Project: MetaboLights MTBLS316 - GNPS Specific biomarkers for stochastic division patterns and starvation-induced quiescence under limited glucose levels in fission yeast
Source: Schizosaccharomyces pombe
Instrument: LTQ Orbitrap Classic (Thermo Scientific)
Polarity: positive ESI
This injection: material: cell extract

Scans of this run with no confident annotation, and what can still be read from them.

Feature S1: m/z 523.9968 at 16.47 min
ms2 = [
    (152.056,0.63,"C5H6N5O+"),
    (197.017,0.06),
    (248.078,0.47),
    (346.050,0.04),
    (364.065,0.93),
    (426.020,1.00,"C10H14N5O10P2+ (loss of H3PO4)")
]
Likely formula C10H16N5O14P3 ([M+H]+, ion C10H17N5O14P3+). Confidence 0.96.
Possible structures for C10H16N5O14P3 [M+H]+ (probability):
  0.30 Guanosine triphosphate, Nc1nc2c(ncn2C2OC(COP(=O)(O)OP(=O)(O)OP(=O)(O)O)C(O)C2O)c(=O)[nH]1
  0.21 Nc1nc2c(c(=O)[nH]1)NC1N2C2OC(COP(=O)(O)OP(=O)(O)OP(=O)(O)O)C1(O)C2O
  0.09 Nc1ncnc2c1N1OC1N2C1OC(COP(=O)(O)OP(=O)(O)OP(=O)(O)O)C(O)C1O
  0.08 8-hydroxy-ATP, Nc1ncnc2c1nc(O)n2C1OC(COP(=O)(O)OP(=O)(O)OP(=O)(O)O)C(O)C1O
  0.05 NC1=NC2ON2c2c1ncn2C1OC(COP(=O)(O)OP(=O)(O)OP(=O)(O)O)C(O)C1O
  0.27 other

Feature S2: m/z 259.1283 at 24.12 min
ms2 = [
    (110.005,0.15),
    (141.836,0.06),
    (169.097,1.00,"C8H13N2O2+ (loss of C3H6O3)"),
    (181.094,0.07),
    (197.021,0.14),
    (219.745,0.05),
    (228.105,0.06),
    (229.118,0.12,"C10H17N2O4+ (loss of CH2O)"),
    (230.735,0.07)
]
Ion formula probably C11H19N2O5+. A better scan would help confirm this. Confidence 0.83.

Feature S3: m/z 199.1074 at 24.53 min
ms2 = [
    (61.895,0.05),
    (109.076,1.00,"C6H9N2+ (loss of C3H6O3)"),
    (110.005,0.12),
    (123.050,0.06),
    (130.011,0.05),
    (131.898,0.06),
    (135.901,0.05),
    (197.017,0.16),
    (199.108,0.09,"precursor")
]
Likely formula C9H14N2O3 ([M+H]+, ion C9H15N2O3+). Confidence 0.87.

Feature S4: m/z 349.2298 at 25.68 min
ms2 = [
    (110.005,0.12),
    (110.859,0.04),
    (139.969,0.04),
    (148.845,0.04),
    (175.119,1.00,"C6H15N4O2+"),
    (197.023,0.11),
    (200.020,0.05),
    (229.852,0.04),
    (272.319,0.04)
]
[2M+H]+ of C6H14N4O2; a weak lead is Arginine, NC(N)=NCCCC(N)C(=O)O or something close to it. This ion alone may not settle the call. Confidence 0.54.

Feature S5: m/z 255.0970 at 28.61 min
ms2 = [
    (72.893,0.05),
    (77.964,0.05),
    (110.006,0.12),
    (115.844,0.05),
    (123.055,1.00,"C6H7N2O+"),
    (145.819,0.05),
    (170.916,0.05),
    (197.019,0.12,"C7H5N2O5+ (loss of C4H10)"),
    (207.794,0.06),
    (243.866,0.05)
]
Ion formula C11H15N2O5+; adduct and structure open. A better scan would help confirm this. Confidence 0.97.
